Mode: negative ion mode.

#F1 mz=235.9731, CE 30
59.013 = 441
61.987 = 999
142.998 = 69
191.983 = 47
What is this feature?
Likely salt cluster ion: C4H8NO6PK-. Estimated probability 0.97. The spectrum may be mixed. tR 8.8 min.

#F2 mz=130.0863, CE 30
58.029 = 5 C2H4NO- (C4H8O lost)
61.987 = 6
88.040 = 9 C3H6NO2- (C3H6 lost)
130.086 = 999 C6H12NO2- precursor
What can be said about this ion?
Ion formula probably C6H12NO2-. Estimated probability 0.90. tR 8.8 min.

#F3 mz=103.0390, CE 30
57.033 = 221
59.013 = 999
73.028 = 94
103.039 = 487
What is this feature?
Precursor loses CH2O2 to 57.033. No formula scored well. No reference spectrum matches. tR 8.8 min.

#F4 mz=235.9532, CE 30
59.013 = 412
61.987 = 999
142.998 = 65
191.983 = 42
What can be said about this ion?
Likely inorganic or metal-containing ion. Estimated probability 0.80. The spectrum may be mixed. tR 8.8 min.

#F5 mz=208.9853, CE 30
99.008 = 113 C4H3O3- (C2H3ClO3 lost)
112.987 = 219 C4HO4- (C2H5ClO2 lost)
142.998 = 999 C5H3O5- (CH3ClO lost)
173.008 = 392 C6H5O6- (HCl lost)
Which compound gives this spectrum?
Likely Dehydroascorbic acid, O=C1OC(C(O)CO)C(=O)C1=O (C6H6O6, [M+Cl]-). Estimated probability 0.80. tR 8.8 min.
Chance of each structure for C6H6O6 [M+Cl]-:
0.80 Dehydroascorbic acid, O=C1OC(C(O)CO)C(=O)C1=O
0.20 none of these

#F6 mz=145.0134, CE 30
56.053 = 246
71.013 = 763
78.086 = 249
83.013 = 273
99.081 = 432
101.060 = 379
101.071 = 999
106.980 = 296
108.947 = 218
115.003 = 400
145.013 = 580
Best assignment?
Ion formula probably C5H5O5-. The spectrum may be mixed. tR 8.8 min.

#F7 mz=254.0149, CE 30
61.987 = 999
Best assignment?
Ion formula probably C6H8NO10-. Estimated probability 0.51. tR 8.8 min.

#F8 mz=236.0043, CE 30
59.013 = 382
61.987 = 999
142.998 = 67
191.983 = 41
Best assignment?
Formula candidates: C6H6NO9- (82% of fragment height). If C6H6NO9-: main product ions: 142.998 C5H3O5-, 59.013 C2H3O2-. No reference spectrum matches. tR 8.8 min.

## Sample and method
Organism or sample type: Mus musculus
MS platform: Thermo Q Exactive HF-X Orbitrap
Extract: acetonitrile/methanol/water 4/4/2
Genotype: hepatic Pptc7 knockout
Treatment: fasting 18 h
Material: Liver
Method: HILIC negative mode
Sample metadata: chromatography: HILIC; Merck ZIC-HILIC (2.1x100 mm, 3.5 μm)
Study: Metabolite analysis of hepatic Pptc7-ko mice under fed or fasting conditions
